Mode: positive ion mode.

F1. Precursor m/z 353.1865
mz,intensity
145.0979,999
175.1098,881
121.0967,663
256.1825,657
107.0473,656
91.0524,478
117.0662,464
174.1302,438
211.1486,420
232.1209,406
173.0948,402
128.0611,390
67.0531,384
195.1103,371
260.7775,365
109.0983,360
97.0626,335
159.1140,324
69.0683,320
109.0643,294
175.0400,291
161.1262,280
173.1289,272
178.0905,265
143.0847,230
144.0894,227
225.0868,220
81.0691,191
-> By mass alone: 173.1289 C8H17N2O2+, 121.0967 C4H13N2O2+, 117.0662 C4H9N2O2+. RT 8.6 min.

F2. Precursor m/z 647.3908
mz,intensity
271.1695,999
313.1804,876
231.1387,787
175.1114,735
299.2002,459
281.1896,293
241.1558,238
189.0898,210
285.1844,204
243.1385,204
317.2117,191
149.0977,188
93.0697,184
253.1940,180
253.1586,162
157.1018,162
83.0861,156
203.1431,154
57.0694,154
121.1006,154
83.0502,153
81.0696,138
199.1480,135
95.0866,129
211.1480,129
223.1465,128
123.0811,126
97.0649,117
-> By mass alone: 157.1018 C12H13+, 123.0811 C8H11O+, 121.1006 C9H13+, 97.0649 C6H9O+, 93.0697 C7H9+, 83.0861 C6H11+, 81.0696 C6H9+, 57.0694 C4H9+. RT 10.4 min.

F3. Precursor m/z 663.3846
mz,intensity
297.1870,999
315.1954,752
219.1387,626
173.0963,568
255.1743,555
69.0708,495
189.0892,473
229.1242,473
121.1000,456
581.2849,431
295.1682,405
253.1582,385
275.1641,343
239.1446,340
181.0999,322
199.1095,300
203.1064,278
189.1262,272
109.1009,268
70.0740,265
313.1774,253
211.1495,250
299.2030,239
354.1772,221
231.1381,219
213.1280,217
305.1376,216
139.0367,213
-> By mass alone: 109.1009 C8H13+. RT 10.1 min.

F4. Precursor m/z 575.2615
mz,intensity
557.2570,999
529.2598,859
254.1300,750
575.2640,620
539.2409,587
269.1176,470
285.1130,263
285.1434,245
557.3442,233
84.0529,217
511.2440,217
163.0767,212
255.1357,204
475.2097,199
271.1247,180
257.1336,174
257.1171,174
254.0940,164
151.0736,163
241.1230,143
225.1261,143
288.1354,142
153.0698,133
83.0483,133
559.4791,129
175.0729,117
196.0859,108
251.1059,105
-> Best ion formula, uncertain: C34H39O8+. RT 8.6 min.
Assigned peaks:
- 83.0483 C5H7O+
- 153.0698 C12H9+
- 241.1230 C16H17O2+
- 251.1059 C17H15O2+
- 254.0940 C16H14O3+•
- 254.1300 C17H18O2+•
- 257.1171 C16H17O3+
- 257.1336 C20H17+
- 269.1176 C17H17O3+
- 285.1130 C17H17O4+
- 288.1354 C17H20O4+•
- 475.2097 C29H31O6+
- 529.2598 C33H37O6+ (CH2O2 lost)
- 539.2409 C34H35O6+ (2 H2O lost)
- 575.2640 precursor

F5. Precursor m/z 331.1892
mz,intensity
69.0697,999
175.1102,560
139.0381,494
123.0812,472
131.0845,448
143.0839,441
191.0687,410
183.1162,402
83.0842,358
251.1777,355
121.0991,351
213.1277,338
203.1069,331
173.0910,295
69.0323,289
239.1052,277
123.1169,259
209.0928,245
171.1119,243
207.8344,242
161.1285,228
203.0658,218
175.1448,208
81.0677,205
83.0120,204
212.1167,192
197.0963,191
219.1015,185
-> Tentatively Jolkinolide B, CC1=C2C3OC34CCC3C(C)(C)CCCC3(C)C4C3OC23OC1=O (C20H26O4, [M+H]+). RT 9.3 min.

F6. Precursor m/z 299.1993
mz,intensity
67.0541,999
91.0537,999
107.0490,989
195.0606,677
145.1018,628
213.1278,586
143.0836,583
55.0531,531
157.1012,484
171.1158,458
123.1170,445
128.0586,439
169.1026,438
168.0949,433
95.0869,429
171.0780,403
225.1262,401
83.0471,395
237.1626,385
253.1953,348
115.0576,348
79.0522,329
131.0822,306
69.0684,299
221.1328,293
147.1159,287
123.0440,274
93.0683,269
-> The ion is C20H27O2+. RT 8.5 min.

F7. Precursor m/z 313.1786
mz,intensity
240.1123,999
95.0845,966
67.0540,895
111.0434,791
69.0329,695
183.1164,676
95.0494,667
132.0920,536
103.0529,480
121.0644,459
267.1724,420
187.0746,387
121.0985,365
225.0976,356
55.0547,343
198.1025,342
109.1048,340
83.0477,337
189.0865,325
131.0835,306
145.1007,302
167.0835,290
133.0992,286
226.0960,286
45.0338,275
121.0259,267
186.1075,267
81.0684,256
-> The ion is C20H25O3+. RT 8.2 min.

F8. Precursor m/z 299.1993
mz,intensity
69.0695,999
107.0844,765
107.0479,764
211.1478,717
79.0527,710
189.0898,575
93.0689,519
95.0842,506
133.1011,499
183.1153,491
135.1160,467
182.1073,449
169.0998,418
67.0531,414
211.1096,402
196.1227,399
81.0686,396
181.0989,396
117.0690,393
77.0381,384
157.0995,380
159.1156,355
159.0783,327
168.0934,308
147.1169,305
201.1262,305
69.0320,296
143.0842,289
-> Best ion formula, uncertain: C20H27O2+. RT 7.6 min.

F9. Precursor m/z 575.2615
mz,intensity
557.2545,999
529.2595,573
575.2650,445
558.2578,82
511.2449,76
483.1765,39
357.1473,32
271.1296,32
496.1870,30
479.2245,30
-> Ion C34H39O8+, likely [M+H]+ of C34H38O8; structure open. RT 8.2 min.
Assigned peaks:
- 529.2595 C33H37O6+ (CH2O2 lost)
- 557.2545 C34H37O7+ (H2O lost)
- 575.2650 precursor

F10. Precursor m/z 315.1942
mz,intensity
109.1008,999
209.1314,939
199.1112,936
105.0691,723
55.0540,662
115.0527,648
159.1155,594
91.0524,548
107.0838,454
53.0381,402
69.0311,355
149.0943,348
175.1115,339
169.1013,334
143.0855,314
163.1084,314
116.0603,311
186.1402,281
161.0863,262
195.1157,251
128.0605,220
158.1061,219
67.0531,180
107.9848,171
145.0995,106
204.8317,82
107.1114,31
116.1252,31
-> The ion is C20H27O3+. RT 8.5 min.

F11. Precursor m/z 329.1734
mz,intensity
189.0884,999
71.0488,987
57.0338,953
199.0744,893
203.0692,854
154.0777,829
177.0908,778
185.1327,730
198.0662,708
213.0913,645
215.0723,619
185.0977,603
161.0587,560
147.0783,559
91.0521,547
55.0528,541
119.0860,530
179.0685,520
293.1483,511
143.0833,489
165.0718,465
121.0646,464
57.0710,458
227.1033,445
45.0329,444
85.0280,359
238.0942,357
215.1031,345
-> The ion is C20H25O4+. RT 9.4 min.

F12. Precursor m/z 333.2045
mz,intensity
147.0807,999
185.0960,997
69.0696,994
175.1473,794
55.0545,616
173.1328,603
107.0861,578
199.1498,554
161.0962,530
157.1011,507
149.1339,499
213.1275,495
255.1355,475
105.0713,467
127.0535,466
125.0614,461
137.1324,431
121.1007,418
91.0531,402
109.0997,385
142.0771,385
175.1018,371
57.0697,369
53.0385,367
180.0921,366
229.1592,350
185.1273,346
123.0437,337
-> Ion C20H29O4+, likely [M+H]+ of C20H28O4; structure open. RT 8.9 min.
Assigned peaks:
- 53.0385 C4H5+
- 55.0545 C4H7+
- 57.0697 C4H9+
- 69.0696 C5H9+
- 107.0861 C8H11+
- 121.1007 C9H13+
- 123.0437 C7H7O2+
- 127.0535 C10H7+
- 137.1324 C10H17+
- 142.0771 C11H10+•
- 147.0807 C10H11O+
- 157.1011 C12H13+
- 161.0962 C11H13O+
- 173.1328 C13H17+
- 175.1473 C13H19+
- 185.0960 C13H13O+
- 213.1275 C15H17O+
- 229.1592 C16H21O+

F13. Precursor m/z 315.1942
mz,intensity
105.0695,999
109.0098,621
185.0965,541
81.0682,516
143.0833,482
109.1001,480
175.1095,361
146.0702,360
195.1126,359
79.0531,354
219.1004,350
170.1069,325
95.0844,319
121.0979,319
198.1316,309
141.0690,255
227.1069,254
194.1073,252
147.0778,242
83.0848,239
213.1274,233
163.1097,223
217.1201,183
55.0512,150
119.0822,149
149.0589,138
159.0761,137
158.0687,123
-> The ion is C20H27O3+. Some main peaks are unassigned, so the spectrum may be mixed. RT 9.7 min.

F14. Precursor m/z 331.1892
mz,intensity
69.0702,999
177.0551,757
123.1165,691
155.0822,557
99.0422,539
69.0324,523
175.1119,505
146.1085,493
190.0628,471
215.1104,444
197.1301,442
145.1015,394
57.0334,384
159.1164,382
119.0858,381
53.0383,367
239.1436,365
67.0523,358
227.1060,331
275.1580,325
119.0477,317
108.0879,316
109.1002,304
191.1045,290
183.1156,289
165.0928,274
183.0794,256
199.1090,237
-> Ion C20H27O4+, likely [M+H]+ of C20H26O4; structure open. RT 10.0 min.
Candidates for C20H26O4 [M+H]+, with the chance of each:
- Jolkinolide B, CC1=C2C3OC34CCC3C(C)(C)CCCC3(C)C4C3OC23OC1=O, p=0.20
- something else, p=0.80
Assigned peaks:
- 53.0383 C4H5+
- 57.0334 C3H5O+
- 69.0702 C5H9+
- 109.1002 C8H13+
- 119.0858 C9H11+
- 123.1165 C9H15+
- 145.1015 C11H13+
- 146.1085 C11H14+•
- 159.1164 C12H15+
- 175.1119 C12H15O+
- 177.0551 C10H9O3+
- 190.0628 C11H10O3+•
- 227.1060 C15H15O2+
- 239.1436 C17H19O+ (C3H8O3 lost)

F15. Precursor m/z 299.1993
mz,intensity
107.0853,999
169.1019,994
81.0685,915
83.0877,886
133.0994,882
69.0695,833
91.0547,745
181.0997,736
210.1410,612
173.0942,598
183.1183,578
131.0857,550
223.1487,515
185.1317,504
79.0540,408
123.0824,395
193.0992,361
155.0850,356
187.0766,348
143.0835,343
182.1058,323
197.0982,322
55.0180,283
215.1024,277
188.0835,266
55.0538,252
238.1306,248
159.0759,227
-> The ion is C20H27O2+. RT 9.6 min.

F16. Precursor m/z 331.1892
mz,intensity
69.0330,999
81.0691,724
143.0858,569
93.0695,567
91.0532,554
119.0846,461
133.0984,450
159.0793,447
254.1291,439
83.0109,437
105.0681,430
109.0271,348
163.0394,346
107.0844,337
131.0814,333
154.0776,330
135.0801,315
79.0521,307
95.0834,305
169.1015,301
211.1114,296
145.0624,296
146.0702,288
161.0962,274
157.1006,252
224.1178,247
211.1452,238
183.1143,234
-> The ion is C20H27O4+. RT 7.8 min.

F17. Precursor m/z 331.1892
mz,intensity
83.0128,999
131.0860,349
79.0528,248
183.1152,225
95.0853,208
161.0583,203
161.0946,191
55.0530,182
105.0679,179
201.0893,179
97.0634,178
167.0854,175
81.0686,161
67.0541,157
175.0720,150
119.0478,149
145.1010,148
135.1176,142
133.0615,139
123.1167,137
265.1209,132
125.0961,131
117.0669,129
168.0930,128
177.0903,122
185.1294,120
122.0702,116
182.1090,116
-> The ion is C20H27O4+. RT 8.6 min.

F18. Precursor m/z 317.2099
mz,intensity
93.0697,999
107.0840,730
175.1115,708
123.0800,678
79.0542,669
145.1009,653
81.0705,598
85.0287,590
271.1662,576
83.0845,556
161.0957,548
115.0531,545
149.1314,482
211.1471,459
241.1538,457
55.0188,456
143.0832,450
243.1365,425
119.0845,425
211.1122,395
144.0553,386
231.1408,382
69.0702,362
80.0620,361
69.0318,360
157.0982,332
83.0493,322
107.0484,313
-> The ion is C20H29O3+. RT 10.0 min.

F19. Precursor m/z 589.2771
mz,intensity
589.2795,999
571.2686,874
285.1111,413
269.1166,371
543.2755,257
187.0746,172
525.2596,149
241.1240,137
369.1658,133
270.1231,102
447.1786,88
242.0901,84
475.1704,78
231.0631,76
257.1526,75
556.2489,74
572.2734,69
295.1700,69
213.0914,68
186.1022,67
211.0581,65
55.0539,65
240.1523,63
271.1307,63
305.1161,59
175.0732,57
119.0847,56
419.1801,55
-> Best ion formula, uncertain: C35H41O8+. RT 9.6 min.
Candidates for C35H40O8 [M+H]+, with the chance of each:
- CC(=O)C1=C(O)C2(O)C(=O)C3=C(O)c4c(O)ccc(-c5ccc(CC6CCCC6)o5)c4CC3(C)CC2(C)C(C(C)C)C1=O, p=0.10
- CC1Cc2cc3c(c(O)c2C(C)O1)C(O)=C(CC1=C(O)c2c(cc4c(c2O)C(C)OC(C)C4)C(C)(C)C1=O)C(=O)C3(C)C, p=0.04
- CCOc1ccc(-c2ccc(O)c3c2CC2(C)CC4(C)C(C(C)C)C(=O)C(C(C)=O)=C(O)C4(O)C(=O)C2=C3O)cc1CC, p=0.04
- something else, p=0.82
Assigned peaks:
- 55.0539 C4H7+
- 119.0847 C9H11+
- 187.0746 C12H11O2+
- 213.0914 C14H13O2+
- 257.1526 C17H21O2+
- 269.1166 C17H17O3+
- 285.1111 C17H17O4+
- 295.1700 C20H23O2+
- 305.1161 C20H17O3+
- 447.1786 C27H27O6+
- 543.2755 C34H39O6+ (CH2O2 lost)
- 571.2686 C35H39O7+ (H2O lost)
- 589.2795 precursor

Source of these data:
Organism or sample type: Sandwithia guyanensis
MS platform: 6520 Quadrupole Time-of-Flight LC/MS
Preparation in this study: Bark extract fractionated chromatographically; fractions analysed by LC-MS/MS in positive mode on an Agilent 6520 QTOF.
This injection: material: bark; fraction: F14
Study: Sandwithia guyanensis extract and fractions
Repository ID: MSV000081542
